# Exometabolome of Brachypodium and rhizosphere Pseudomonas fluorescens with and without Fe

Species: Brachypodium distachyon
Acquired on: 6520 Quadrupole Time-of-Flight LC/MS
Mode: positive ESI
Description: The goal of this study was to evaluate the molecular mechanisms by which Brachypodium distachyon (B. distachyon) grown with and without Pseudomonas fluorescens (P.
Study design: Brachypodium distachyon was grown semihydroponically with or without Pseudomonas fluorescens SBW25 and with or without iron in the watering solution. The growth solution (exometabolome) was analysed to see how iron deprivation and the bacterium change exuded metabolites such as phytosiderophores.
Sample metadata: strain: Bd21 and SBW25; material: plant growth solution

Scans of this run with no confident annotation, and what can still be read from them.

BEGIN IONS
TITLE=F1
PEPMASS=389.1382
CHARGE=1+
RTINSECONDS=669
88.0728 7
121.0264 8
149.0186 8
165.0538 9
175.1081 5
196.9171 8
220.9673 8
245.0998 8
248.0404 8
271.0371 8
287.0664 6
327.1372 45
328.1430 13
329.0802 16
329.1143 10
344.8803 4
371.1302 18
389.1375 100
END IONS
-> Best ion formula, uncertain: C15H26NaO10+. (p = 0.64).
Chance of each structure for C15H26O10 [M+Na]+: CC(C)OC1OC(COC(=O)CC(C)(O)CC(=O)O)C(O)C(O)C1O: 0.14; not listed: 0.86
Peak formulas, by exact mass: 121.0264 = C7H5O2+; 149.0186 = C6H6NaO3+; 165.0538 = C9H9O3+; 175.1081 = C10H16NaO+; 245.0998 = C11H17O6+; 327.1372 = C14H24NaO7+; 329.0802 = C12H18NaO9+; 371.1302 = C15H24NaO9+; 389.1375 = C15H26NaO10+ precursor

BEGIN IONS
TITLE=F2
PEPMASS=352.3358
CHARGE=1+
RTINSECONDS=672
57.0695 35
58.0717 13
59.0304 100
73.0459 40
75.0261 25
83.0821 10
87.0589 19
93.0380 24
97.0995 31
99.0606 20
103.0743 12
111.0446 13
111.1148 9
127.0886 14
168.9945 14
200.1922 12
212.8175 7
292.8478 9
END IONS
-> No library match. No formula scored well. Low-mass fragments fit 111.1148 C8H15+, 97.0995 C7H13+, 57.0695 C4H9+.

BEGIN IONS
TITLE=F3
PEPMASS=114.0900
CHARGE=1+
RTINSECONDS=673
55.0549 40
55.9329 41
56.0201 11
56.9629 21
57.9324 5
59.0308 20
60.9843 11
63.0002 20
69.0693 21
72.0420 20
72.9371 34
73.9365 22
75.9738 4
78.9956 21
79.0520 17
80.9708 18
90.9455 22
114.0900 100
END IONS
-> Best ion formula, uncertain: C6H12NO+. Much of the strong signal is not assigned to this ion.
